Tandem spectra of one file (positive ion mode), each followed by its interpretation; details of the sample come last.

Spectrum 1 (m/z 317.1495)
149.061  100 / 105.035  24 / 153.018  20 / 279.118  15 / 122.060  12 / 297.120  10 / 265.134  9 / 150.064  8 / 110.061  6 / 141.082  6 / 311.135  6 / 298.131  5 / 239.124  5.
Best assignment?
Tentative formulas, best first: C17H21N2O4+ (score 0.18, explains 47%). tR 287 s.

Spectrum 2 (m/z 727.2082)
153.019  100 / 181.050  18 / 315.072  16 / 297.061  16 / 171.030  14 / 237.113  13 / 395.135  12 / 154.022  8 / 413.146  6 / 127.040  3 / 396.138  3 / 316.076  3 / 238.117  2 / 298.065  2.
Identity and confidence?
Tentative composition C32H39O19+. tR 262 s.
Peak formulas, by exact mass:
  413.146 C19H25O10+
  395.135 C19H23O9+
  315.072 C13H15O9+
  297.061 C13H13O8+
  237.113 C13H17O4+
  181.050 C9H9O4+
  171.030 C7H7O5+
  153.019 C7H5O4+

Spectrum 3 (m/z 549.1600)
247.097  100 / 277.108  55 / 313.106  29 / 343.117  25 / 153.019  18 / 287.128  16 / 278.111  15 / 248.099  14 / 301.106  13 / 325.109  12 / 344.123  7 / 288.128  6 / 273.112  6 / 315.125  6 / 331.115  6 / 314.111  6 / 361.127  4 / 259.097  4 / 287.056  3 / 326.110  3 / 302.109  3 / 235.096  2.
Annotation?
[M+H]+ of C26H28O13; a weak lead is CC(C)Cc1cc(=O)c2c(O)c(C3OC(CO)C(O)C(O)C3OC(=O)c3cc(O)c(O)c(O)c3)c(O)cc2o1 or something close to it. Likely class: Organooxygen compounds. tR 274 s.
Peak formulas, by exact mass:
  325.109 C19H17O5+
  287.128 C17H19O4+
  277.108 C15H17O5+
  273.112 C16H17O4+
  247.097 C14H15O4+
  153.019 C7H5O4+

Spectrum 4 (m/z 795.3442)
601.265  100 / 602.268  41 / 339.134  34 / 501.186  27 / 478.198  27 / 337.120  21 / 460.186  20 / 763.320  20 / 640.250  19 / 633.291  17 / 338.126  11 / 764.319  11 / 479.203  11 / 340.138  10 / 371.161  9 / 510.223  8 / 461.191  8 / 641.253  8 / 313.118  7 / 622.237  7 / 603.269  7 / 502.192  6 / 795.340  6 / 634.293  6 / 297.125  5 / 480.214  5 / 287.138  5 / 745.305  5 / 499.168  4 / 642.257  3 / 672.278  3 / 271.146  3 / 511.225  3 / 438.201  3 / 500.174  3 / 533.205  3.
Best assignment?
Mass differences fit CH4O to 763.320, C6H10O5 to 633.291. tR 271 s.

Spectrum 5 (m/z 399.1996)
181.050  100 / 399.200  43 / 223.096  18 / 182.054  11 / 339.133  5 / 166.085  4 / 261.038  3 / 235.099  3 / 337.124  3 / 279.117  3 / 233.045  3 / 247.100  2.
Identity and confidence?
Not annotated. tR 275 s.

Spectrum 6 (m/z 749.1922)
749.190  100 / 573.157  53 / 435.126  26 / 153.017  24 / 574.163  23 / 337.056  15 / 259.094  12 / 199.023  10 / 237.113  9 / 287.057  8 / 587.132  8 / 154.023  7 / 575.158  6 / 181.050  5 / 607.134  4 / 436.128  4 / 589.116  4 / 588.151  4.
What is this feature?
Tentative composition C32H38NaO19+. tR 264 s.
Peak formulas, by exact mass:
  749.190 C32H38NaO19+ (precursor)
  589.116 C25H26NaO15+
  573.157 C26H30NaO13+
  435.126 C19H24NaO10+
  337.056 C15H13O9+
  259.094 C13H16NaO4+
  237.113 C13H17O4+
  199.023 C8H7O6+
  181.050 C9H9O4+
  153.017 C5H6NaO4+

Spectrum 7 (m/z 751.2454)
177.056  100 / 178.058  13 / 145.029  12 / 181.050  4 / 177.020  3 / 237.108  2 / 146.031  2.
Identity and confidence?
Tentative composition C35H43O18+. tR 299 s.
Peak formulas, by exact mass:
  181.050 C9H9O4+
  177.056 C10H9O3+
  145.029 C9H5O2+

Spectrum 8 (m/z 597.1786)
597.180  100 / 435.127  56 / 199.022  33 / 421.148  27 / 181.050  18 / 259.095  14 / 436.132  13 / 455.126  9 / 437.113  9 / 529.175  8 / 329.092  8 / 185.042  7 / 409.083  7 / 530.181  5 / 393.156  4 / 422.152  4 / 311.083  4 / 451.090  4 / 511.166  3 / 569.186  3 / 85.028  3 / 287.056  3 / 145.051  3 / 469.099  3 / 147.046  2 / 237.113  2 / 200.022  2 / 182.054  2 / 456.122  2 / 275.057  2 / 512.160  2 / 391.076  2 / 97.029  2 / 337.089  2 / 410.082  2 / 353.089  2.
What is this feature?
Likely formula C25H34O15 ([M+Na]+, ion C25H34NaO15+). tR 252 s.
Peak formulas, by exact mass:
  597.180 C25H34NaO15+ (precursor)
  569.186 C24H34NaO14+ (loss of CO)
  469.099 C20H21O13+
  435.127 C19H24NaO10+
  421.148 C19H26NaO9+
  393.156 C20H25O8+
  287.056 C15H11O6+
  259.095 C13H16NaO4+
  237.113 C13H17O4+
  199.022 C6H8NaO6+
  185.042 C6H10NaO5+
  181.050 C9H9O4+
  145.051 C6H9O4+
  85.028 C4H5O2+

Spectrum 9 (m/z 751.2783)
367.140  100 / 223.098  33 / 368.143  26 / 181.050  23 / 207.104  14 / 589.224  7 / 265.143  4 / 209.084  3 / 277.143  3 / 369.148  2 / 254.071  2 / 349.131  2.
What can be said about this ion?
Unknown. tR 316 s.

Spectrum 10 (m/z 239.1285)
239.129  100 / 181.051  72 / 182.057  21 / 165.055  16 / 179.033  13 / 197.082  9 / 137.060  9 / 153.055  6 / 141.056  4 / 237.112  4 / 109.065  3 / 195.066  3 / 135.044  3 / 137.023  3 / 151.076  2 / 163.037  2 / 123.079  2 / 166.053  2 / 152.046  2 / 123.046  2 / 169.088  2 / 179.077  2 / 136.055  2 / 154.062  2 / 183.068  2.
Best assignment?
Likely formula C13H18O4 ([M+H]+, ion C13H19O4+). tR 309 s.
Peak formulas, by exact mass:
  239.129 C13H19O4+ (precursor)
  197.082 C10H13O4+ (loss of C3H6)
  195.066 C10H11O4+ (loss of C3H8)
  181.051 C9H9O4+ (loss of C4H10)
  165.055 C9H9O3+ (loss of C4H10O)
  153.055 C8H9O3+ (loss of C5H10O)
  137.060 C8H9O2+
  109.065 C7H9O+
Chance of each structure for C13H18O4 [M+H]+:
  COc1cc(O)c(CCC(C)C)c(O)c1C=O (in silico), p=0.07
  COc1cc(O)c(C=O)c(O)c1CCC(C)C (in silico), p=0.03
  not listed, p=0.90

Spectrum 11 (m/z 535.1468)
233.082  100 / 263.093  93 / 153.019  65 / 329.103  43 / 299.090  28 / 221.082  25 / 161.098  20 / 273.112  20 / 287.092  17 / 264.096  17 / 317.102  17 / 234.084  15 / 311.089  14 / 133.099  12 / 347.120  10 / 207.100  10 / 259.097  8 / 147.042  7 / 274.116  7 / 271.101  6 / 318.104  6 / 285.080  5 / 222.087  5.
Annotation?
[M+H]+ of C25H26O13; a weak lead is CC(C)c1cc(=O)c2c(O)cc(O)c(C3OC(CO)C(O)C(O)C3OC(=O)c3cc(O)c(O)c(O)c3)c2o1 or something close to it. Likely class: Organooxygen compounds. tR 265 s.
Peak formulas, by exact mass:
  329.103 C18H17O6+
  317.102 C17H17O6+
  287.092 C16H15O5+
  273.112 C16H17O4+
  263.093 C14H15O5+
  259.097 C15H15O4+
  233.082 C13H13O4+
  221.082 C12H13O4+
  153.019 C7H5O4+
Chance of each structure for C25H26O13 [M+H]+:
  CC(C)c1cc(=O)c2c(O)cc(O)c(C3OC(CO)C(O)C(O)C3OC(=O)c3cc(O)c(O)c(O)c3)c2o1, p=0.18
  CC(C)c1cc(=O)c2c(O)c(C3OC(CO)C(O)C(O)C3OC(=O)c3cc(O)c(O)c(O)c3)c(O)cc2o1, p=0.04
  not listed, p=0.78

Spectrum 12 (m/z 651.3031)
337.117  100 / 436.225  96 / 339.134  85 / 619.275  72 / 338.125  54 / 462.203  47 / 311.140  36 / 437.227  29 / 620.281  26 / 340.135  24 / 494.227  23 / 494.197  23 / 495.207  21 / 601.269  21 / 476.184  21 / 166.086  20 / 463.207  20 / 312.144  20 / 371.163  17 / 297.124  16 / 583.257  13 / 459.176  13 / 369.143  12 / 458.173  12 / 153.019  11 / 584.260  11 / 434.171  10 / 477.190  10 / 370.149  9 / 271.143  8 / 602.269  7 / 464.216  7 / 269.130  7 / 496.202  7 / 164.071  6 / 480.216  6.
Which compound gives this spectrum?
Tentative composition C34H43N4O9+. This ion alone may not settle the call. tR 281 s.
Peak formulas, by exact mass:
  619.275 C33H39N4O8+ (loss of CH4O)
  601.269 C33H37N4O7+ (loss of CH6O2)
  584.260 C30H38N3O9+ (loss of C4H5N)
  583.257 C33H35N4O6+ (loss of CH8O3)
  495.207 C31H29NO5+•
  494.227 C24H34N2O9+•
  494.197 C31H28NO5+
  462.203 C26H28N3O5+
  459.176 C23H27N2O8+
  458.173 C26H24N3O5+
  436.225 C25H30N3O4+
  434.171 C24H24N3O5+
  371.163 C23H21N3O2+•
  369.143 C17H23NO8+•
  339.134 C19H19N2O4+
  338.125 C16H20NO7+
  337.117 C16H19NO7+•
  311.140 C18H19N2O3+
  297.124 C17H17N2O3+
  269.130 C16H17N2O2+
  166.086 C9H12NO2+
  164.071 C9H10NO2+
  153.019 C7H5O4+

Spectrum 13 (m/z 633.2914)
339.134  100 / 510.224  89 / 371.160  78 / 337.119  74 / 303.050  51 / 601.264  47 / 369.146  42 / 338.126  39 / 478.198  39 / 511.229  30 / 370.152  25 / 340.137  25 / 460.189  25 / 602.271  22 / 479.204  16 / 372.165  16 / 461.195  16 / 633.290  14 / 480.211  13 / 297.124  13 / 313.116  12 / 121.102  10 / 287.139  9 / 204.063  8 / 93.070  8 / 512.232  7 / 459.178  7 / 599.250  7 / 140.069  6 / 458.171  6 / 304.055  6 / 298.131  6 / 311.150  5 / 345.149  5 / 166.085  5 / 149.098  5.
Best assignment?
Tentatively C=CC1=C(C)C(Cc2[nH]c(C3c4[nH]c(CC5NC(=O)C(C)=C5CCO)c(C)c4C(=O)C3C(=O)OC)c(CCC(=O)O)c2C)NC1=O (C34H40N4O8, [M+H]+). Likely class: Tetrapyrroles and derivatives. tR 285 s.
Peak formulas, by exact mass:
  633.290 C34H41N4O8+ (precursor)
  599.250 C33H35N4O7+ (loss of CH6O)
  510.224 C27H32N3O7+
  478.198 C26H28N3O6+
  460.189 C26H26N3O5+
  459.178 C23H27N2O8+
  458.171 C26H24N3O5+
  371.160 C20H23N2O5+
  370.152 C20H22N2O5+•
  369.146 C20H21N2O5+
  345.149 C23H21O3+
  339.134 C19H19N2O4+
  338.126 C16H20NO7+
  337.119 C19H17N2O4+
  313.116 C14H19NO7+•
  303.050 C15H11O7+
  297.124 C17H17N2O3+
  287.139 C16H19N2O3+
  121.102 C9H13+
  93.070 C7H9+
Chance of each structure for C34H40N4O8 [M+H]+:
  C=CC1=C(C)C(Cc2[nH]c(C3c4[nH]c(CC5NC(=O)C(C)=C5CCO)c(C)c4C(=O)C3C(=O)OC)c(CCC(=O)O)c2C)NC1=O, p=0.64
  not listed, p=0.36

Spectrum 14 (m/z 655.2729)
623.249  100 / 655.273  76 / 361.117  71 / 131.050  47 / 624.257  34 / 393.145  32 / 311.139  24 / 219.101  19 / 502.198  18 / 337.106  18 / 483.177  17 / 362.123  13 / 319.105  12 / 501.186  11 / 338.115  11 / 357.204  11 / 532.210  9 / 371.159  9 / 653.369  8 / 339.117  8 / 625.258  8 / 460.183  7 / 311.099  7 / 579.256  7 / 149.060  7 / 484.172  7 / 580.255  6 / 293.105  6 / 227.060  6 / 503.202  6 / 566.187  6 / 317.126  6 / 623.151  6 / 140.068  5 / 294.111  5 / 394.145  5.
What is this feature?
Tentatively C=CC1=C(C)C(Cc2[nH]c(C3c4[nH]c(CC5NC(=O)C(C)=C5CCO)c(C)c4C(=O)C3C(=O)OC)c(CCC(=O)O)c2C)NC1=O (C34H40N4O8, [M+Na]+). Likely class: Tetrapyrroles and derivatives. tR 290 s.
Peak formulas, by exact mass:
  655.273 C34H40N4NaO8+ (precursor)
  624.257 C33H37N4NaO7+•
  623.249 C33H36N4NaO7+ (loss of CH4O)
  501.186 C26H28N3NaO6+•
  394.145 C26H20NO3+
  393.145 C22H21N2O5+
  371.159 C18H24N2NaO5+
  311.099 C12H15N4O6+
  294.111 C16H17NNaO3+
  149.060 C9H9O2+
  140.068 C5H11NNaO2+
  131.050 C9H7O+
Chance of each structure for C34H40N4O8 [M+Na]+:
  C=CC1=C(C)C(Cc2[nH]c(C3c4[nH]c(CC5NC(=O)C(C)=C5CCO)c(C)c4C(=O)C3C(=O)OC)c(CCC(=O)O)c2C)NC1=O, p=0.68
  not listed, p=0.32

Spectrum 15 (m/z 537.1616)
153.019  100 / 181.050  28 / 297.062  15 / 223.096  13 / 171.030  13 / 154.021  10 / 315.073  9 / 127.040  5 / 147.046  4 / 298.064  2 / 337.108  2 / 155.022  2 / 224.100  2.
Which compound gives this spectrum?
Likely formula C25H28O13 ([M+H]+, ion C25H29O13+). Likely class: Organooxygen compounds. tR 285 s.
Peak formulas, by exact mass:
  297.062 C13H13O8+
  223.096 C12H15O4+
  181.050 C9H9O4+
  171.030 C7H7O5+
  153.019 C7H5O4+
  127.040 C6H7O3+
Chance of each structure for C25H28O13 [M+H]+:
  Cc1c(O)c2c(c(C)c1OC1OC(COC(=O)c3cc(O)c(O)c(O)c3)C(O)C(O)C1O)OC(C)CC2=O (in silico), p=0.11
  not listed, p=0.89

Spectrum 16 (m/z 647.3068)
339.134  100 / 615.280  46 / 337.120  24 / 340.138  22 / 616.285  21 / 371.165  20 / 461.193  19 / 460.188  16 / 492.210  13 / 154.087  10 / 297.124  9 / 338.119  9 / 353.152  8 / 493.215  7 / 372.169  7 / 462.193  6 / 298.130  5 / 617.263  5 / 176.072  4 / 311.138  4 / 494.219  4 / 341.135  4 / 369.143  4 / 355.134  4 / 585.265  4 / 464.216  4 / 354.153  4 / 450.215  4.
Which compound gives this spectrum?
Tentative composition C35H43N4O8+. Likely class: Tetrapyrroles and derivatives. tR 318 s.
Peak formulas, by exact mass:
  617.263 C33H37N4O8+ (loss of C2H6)
  494.219 C28H32NO7+
  461.193 C23H29N2O8+
  460.188 C26H26N3O5+
  371.165 C25H23O3+
  353.152 C20H21N2O4+
  341.135 C15H21N2O7+
  339.134 C19H19N2O4+
  338.119 C23H16NO2+
  337.120 C19H17N2O4+
  298.130 C14H20NO6+
  297.124 C17H17N2O3+
  176.072 C10H10NO2+
  154.087 C8H12NO2+

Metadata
Source given for the study: food metagenome
Acquired on: maXis
Preparation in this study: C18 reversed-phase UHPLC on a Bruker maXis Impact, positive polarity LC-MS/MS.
Setting: food
Material: strawberry guava
Method: maXis Impact C18 RP-UHPLC positive mode
Title: GFOP CMI workshop test data
